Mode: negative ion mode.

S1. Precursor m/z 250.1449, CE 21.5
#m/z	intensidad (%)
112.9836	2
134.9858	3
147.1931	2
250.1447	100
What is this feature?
Reads as inorganic or metal-containing ion. A better scan would help confirm this. Retention 10.4 min.

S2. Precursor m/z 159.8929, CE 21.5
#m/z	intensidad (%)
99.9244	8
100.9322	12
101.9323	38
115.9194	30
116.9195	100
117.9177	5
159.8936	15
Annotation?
Reads as inorganic or metal-containing ion. The spectrum may be mixed. Retention 10.4 min.

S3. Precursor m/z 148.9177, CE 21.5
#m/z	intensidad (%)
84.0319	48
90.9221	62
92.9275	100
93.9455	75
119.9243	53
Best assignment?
Reads as inorganic or metal-containing ion. The spectrum may be mixed. Retention 10.5 min.

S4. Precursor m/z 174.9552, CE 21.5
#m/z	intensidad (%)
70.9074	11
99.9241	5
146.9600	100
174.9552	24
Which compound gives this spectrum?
Reads as inorganic or metal-containing ion. Retention 10.5 min.

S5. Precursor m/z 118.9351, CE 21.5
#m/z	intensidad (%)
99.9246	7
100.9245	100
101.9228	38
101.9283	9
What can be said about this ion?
Reads as inorganic or metal-containing ion. The spectrum may be mixed. Retention 10.4 min.

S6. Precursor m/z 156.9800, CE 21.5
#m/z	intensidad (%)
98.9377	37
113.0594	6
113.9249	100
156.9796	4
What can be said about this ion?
Reads as inorganic or metal-containing ion. Retention 10.4 min.

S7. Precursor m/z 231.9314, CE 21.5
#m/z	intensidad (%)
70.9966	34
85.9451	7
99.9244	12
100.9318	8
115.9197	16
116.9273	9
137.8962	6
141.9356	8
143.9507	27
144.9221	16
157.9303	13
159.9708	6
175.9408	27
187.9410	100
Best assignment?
Reads as inorganic or metal-containing ion. Retention 10.5 min.

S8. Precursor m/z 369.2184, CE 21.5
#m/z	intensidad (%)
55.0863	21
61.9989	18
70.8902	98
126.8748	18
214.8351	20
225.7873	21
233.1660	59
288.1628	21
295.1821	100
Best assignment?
Ion formula probably C22H29N2O3-. A better scan would help confirm this. Retention 10.5 min.

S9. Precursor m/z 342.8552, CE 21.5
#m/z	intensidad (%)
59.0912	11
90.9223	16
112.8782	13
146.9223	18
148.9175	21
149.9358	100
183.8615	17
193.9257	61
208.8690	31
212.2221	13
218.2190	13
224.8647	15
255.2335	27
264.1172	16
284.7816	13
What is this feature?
Reads as inorganic or metal-containing ion. Retention 10.4 min.

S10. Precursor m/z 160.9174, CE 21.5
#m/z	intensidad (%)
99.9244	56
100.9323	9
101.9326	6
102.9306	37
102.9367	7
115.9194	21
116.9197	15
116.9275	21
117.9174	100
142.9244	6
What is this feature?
Reads as inorganic or metal-containing ion. The spectrum may be mixed. Retention 10.5 min.

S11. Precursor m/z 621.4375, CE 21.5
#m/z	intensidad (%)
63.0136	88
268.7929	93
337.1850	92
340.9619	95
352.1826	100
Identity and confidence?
Ion formula probably C36H61O8-. Much of the strong signal is not assigned to this ion. Retention 10.5 min.

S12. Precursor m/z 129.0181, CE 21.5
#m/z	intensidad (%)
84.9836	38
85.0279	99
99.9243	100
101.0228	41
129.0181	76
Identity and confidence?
Reads as inorganic or metal-containing ion. The spectrum may be mixed. Retention 10.4 min.

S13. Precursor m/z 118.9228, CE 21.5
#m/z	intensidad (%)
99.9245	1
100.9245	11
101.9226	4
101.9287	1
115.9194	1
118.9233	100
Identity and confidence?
Reads as inorganic or metal-containing ion. The spectrum may be mixed. Retention 10.4 min.

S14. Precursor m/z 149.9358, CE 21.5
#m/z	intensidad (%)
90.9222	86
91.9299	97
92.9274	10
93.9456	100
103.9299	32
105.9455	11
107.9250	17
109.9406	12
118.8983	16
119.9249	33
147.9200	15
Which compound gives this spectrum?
Reads as inorganic or metal-containing ion. Retention 10.4 min.

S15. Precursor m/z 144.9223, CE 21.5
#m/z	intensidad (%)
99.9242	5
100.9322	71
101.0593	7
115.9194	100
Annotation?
Reads as inorganic or metal-containing ion. Retention 10.5 min.

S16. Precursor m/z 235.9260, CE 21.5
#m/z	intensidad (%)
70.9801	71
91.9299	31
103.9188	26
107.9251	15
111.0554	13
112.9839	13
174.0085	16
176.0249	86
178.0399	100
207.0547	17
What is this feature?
Reads as inorganic or metal-containing ion. A better scan would help confirm this. Retention 10.5 min.

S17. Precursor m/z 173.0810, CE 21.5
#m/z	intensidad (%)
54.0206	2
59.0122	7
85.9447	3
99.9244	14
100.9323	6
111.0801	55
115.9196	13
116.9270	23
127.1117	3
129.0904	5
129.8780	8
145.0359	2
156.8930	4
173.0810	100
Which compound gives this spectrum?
Reads as inorganic or metal-containing ion. A better scan would help confirm this. Retention 10.4 min.

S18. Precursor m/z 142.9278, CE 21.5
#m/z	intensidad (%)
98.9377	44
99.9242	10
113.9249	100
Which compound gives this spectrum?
Reads as inorganic or metal-containing ion. Retention 10.4 min.

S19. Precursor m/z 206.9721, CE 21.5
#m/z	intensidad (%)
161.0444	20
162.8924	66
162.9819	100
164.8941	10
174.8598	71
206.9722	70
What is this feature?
Reads as inorganic or metal-containing ion. The spectrum may be mixed. Retention 10.5 min.

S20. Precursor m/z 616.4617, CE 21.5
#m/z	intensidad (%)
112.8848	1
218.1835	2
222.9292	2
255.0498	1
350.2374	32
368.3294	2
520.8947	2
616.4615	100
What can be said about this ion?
Candidate ion formulas, none certain: C34H66NO6S- (score 0.09, explains 53%). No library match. Retention 10.4 min.

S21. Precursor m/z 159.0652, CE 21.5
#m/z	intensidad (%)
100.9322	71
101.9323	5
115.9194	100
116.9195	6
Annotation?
Reads as inorganic or metal-containing ion. The spectrum may be mixed. Retention 10.4 min.

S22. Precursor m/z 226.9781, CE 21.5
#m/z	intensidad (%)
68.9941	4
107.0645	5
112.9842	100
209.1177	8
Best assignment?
Reads as inorganic or metal-containing ion. A better scan would help confirm this. Retention 10.4 min.

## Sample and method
Species: Solanum lycopersicum
Mass spectrometer: Thermo Q Exactive Plus Orbitrap
Run details: treatment: control (no waterlogging); material: roots; method: C30 reversed phase, negative mode; strain: Moneymaker; extract: isopropanol/chloroform/methanol lipid extraction; chromatography: Reversed phase; Thermo Accucore C30 (150 x 2.1mm,2.6um)
Title: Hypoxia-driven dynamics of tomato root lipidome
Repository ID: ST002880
